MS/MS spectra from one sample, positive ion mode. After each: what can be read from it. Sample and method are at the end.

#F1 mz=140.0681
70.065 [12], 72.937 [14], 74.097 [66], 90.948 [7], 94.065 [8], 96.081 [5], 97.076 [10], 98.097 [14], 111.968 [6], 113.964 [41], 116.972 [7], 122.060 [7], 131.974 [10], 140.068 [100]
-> Fragments with one fitting formula: 70.065 C4H8N+. No confident formula. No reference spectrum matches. RT 305 s.

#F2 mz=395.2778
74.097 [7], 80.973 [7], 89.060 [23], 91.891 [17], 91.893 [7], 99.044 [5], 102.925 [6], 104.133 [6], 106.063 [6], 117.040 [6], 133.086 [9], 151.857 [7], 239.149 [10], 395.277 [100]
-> Best ion formula, uncertain: C21H40NaO5+. This scan alone may not settle the call. RT 305 s.

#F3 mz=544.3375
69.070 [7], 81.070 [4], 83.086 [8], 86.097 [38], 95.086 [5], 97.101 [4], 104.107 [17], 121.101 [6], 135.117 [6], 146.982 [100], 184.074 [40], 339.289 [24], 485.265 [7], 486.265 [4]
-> Likely the lipid LPC 18:1 (C26H52NO7P, [M+Na]+). Estimated probability 0.89. RT 305 s.
Peak formulas, by exact mass: 485.265 = C23H43NaO7P+ loss of C3H9N; 339.289 = C21H39O3+; 146.982 = C2H5NaO4P+; 135.117 = C10H15+; 121.101 = C9H13+; 104.107 = C5H14NO+; 95.086 = C7H11+; 86.097 = C5H12N+; 83.086 = C6H11+; 81.070 = C6H9+; 69.070 = C5H9+

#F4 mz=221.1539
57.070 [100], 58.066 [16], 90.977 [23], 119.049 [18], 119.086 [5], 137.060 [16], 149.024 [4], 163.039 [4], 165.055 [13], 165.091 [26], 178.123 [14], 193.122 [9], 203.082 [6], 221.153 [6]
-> Likely 2,6-Di-tert-butyl-1,4-benzoquinone, CC(C)(C)C1=CC(=O)C=C(C(C)(C)C)C1=O (C14H20O2, [M+H]+). Estimated probability 0.81. RT 305 s.
Chance of each structure for C14H20O2 [M+H]+: 0.81 2,6-Di-tert-butyl-1,4-benzoquinone, CC(C)(C)C1=CC(=O)C=C(C(C)(C)C)C1=O; 0.07 CC(C)(C)C1=CC(=O)C(C(C)(C)C)=CC1=O; 0.12 other
Peak formulas, by exact mass: 221.153 = C14H21O2+ precursor; 193.122 = C12H17O2+ loss of C2H4; 165.091 = C10H13O2+ loss of C4H8; 137.060 = C8H9O2+ loss of C6H12; 119.086 = C9H11+; 119.049 = C8H7O+; 57.070 = C4H9+

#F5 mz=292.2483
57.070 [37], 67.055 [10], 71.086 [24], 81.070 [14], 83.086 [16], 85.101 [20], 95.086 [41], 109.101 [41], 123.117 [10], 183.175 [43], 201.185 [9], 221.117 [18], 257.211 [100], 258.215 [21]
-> Likely the lipid MG 12:0 (C15H30O4, [M+NH4]+). Estimated probability 0.79. RT 307 s.
Peak formulas, by exact mass: 257.211 = C15H29O3+ loss of H2O + NH3; 201.185 = C12H25O2+ loss of C3H9NO2; 183.175 = C12H23O+; 123.117 = C9H15+; 109.101 = C8H13+; 95.086 = C7H11+; 85.101 = C6H13+; 83.086 = C6H11+; 81.070 = C6H9+; 71.086 = C5H11+; 67.055 = C5H7+; 57.070 = C4H9+

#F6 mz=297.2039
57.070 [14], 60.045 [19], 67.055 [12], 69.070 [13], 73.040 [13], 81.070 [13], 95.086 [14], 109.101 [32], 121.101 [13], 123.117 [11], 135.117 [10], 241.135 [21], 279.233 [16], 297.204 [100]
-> Best ion formula, uncertain: C15H30NaO4+. This scan alone may not settle the call. Estimated probability 0.74. RT 308 s.
Peak formulas, by exact mass: 297.204 = C15H30NaO4+ precursor; 135.117 = C10H15+; 123.117 = C9H15+; 121.101 = C9H13+; 109.101 = C8H13+; 95.086 = C7H11+; 81.070 = C6H9+; 69.070 = C5H9+; 67.055 = C5H7+; 57.070 = C4H9+

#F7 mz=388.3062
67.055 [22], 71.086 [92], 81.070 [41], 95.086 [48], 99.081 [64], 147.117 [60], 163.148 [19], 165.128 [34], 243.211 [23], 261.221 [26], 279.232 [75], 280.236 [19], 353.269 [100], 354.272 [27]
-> Ion C21H42NO5+, likely [M+NH4]+ of C21H38O5; structure open. Estimated probability 0.97. RT 310 s.
Peak formulas, by exact mass: 353.269 = C21H37O4+ loss of H2O + NH3; 279.232 = C18H31O2+; 261.221 = C18H29O+; 243.211 = C18H27+; 165.128 = C11H17O+; 163.148 = C12H19+; 147.117 = C11H15+; 99.081 = C6H11O+; 95.086 = C7H11+; 81.070 = C6H9+; 71.086 = C5H11+; 67.055 = C5H7+

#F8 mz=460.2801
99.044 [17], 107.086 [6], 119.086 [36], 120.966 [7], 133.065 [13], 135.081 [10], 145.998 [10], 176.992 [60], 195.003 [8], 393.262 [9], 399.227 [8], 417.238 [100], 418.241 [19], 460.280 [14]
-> Tentatively the lipid LPE O-16:1 (C21H44NO6P, [M+Na]+). Estimated probability 0.52. RT 310 s.
Peak formulas, by exact mass: 460.280 = C21H44NNaO6P+ precursor; 417.238 = C19H39NaO6P+ loss of C2H5N; 399.227 = C19H37NaO5P+ loss of C2H7NO; 195.003 = C3H9NaO6P+; 176.992 = C3H7NaO5P+; 145.998 = C2H6NNaO3P+; 135.081 = C9H11O+; 133.065 = C9H9O+; 119.086 = C9H11+; 107.086 = C8H11+; 99.044 = C5H7O2+

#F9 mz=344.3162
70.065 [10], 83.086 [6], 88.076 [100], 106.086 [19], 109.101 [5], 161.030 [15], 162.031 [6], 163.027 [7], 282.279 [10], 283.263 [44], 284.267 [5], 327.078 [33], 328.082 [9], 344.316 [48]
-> [M+H]+ of C20H41NO3; a weak lead is N,N-bis(2-hydroxyethyl)hexadecanamide, CCCCCCCCCCCCCCCC(=O)N(CCO)CCO or something close to it. Estimated probability 0.58. RT 311 s.
Chance of each structure for C20H41NO3 [M+H]+: 0.58 N,N-bis(2-hydroxyethyl)hexadecanamide, CCCCCCCCCCCCCCCC(=O)N(CCO)CCO; 0.04 2-(2-hydroxyethylamino)ethyl hexadecanoate, CCCCCCCCCCCCCCCC(=O)OCCNCCO (in silico); 0.38 other
Peak formulas, by exact mass: 344.316 = C20H42NO3+ precursor; 283.263 = C18H35O2+ loss of C2H7NO; 282.279 = C18H36NO+ loss of C2H6O2; 109.101 = C8H13+; 106.086 = C4H12NO2+; 88.076 = C4H10NO+; 83.086 = C6H11+; 70.065 = C4H8N+

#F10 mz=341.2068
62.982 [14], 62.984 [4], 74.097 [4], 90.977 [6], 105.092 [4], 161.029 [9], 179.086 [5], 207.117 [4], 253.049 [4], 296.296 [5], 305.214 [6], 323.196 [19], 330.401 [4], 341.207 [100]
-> Precursor loses H2O to 323.196. Fragments with one fitting formula: 74.097 C4H12N+. No confident formula. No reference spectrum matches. RT 313 s.

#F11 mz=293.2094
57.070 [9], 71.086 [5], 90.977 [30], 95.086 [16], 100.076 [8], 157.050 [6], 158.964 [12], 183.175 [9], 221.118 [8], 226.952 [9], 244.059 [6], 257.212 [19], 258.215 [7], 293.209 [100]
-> The ion is C16H30NaO3+. Another ion of the same compound would help confirm this. RT 316 s.

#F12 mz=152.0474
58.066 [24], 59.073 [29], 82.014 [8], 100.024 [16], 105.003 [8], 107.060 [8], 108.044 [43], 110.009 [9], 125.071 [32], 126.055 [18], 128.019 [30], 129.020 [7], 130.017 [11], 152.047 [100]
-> Best ion formula, uncertain: C6H11KNO+. Another ion of the same compound would help confirm this. RT 316 s.

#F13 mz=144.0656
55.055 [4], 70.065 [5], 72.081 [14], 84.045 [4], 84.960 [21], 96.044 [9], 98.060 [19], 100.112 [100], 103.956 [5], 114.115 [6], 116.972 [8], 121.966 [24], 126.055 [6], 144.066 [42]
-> The ion is C6H10NO3+. Another ion of the same compound would help confirm this. Much of the strong signal is not assigned to this ion. RT 316 s.

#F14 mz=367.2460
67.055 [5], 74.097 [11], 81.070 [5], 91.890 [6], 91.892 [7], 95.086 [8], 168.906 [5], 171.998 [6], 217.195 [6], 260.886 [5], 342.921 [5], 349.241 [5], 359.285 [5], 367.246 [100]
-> Best ion formula, uncertain: C19H36NaO5+. Another ion of the same compound would help confirm this. RT 317 s.

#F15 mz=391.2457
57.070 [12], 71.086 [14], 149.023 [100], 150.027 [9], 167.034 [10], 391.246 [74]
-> Best ion formula, uncertain: C21H36NaO5+. RT 318 s.
Peak formulas, by exact mass: 391.246 = C21H36NaO5+ precursor; 167.034 = C8H7O4+; 149.023 = C8H5O3+; 71.086 = C5H11+; 57.070 = C4H9+

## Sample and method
Sample origin: Homo sapiens
Mass spectrometer: Q Exactive
Material: human milk
